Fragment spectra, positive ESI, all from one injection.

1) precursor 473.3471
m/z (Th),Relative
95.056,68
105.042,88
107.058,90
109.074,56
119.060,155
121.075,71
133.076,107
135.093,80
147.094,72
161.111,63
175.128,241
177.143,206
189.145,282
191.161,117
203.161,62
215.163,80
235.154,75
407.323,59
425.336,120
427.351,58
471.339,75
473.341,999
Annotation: Not annotated. tR 5.5 min.

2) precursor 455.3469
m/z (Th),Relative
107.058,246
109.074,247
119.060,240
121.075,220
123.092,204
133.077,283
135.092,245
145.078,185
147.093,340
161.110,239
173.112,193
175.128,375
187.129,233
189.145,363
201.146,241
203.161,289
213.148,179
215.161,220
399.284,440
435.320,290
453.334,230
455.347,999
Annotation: Losses from the precursor: C4H8 to 399.284. Small ions: 123.092 C7H11N2+. tR 5.6 min.

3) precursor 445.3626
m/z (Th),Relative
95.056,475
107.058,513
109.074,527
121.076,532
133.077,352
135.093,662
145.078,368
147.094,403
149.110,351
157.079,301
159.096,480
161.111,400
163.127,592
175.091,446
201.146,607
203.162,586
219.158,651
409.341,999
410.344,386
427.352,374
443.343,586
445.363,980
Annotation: Losses from the precursor: H2O to 427.352, 2 H2O to 409.341. Small ions: 121.076 C7H9N2+. tR 5.6 min.

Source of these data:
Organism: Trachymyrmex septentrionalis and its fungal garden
MS platform: impact HD
Latitude and longitude as deposited: 34.92 N, 79.35 W
Extract: dichloromethane:methanol 2:1
Material: fungus garden
Chamber: bottom
Study: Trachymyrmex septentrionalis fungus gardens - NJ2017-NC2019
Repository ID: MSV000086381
